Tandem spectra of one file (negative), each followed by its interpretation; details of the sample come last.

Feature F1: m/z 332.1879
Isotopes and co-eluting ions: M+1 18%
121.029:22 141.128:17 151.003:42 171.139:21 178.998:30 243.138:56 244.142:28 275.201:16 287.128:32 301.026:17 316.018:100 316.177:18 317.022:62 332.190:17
Fragments with one fitting formula: 171.139 C10H19O2-, 141.128 C9H17O-. Observed at 268 s. Energy setting: 30.

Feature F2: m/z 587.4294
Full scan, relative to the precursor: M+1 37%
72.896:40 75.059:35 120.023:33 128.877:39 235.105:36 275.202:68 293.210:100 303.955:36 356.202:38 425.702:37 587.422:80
Best ion formula, uncertain: C36H59O6-. Observed at 268 s. Energy setting: 30.

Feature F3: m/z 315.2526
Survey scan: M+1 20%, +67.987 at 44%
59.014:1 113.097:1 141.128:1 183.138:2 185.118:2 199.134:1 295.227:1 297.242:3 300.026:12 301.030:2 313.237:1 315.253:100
The ion is C18H35O4-. Observed at 268 s. Energy setting: 30.

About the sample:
Organism: Medicago sativa (alfalfa silage)
Instrument: Thermo Orbitrap Exploris 120
Method: negative mode
Material: alfalfa silage
Treatment: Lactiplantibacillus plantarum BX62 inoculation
Sample metadata: sample source: BX62 Silage; factor: BX62 inoculation; chromatography: Reversed phase; Phenomenex Kinetex HILIC (50 x 2.1 mm, 2.6 μm)
Study: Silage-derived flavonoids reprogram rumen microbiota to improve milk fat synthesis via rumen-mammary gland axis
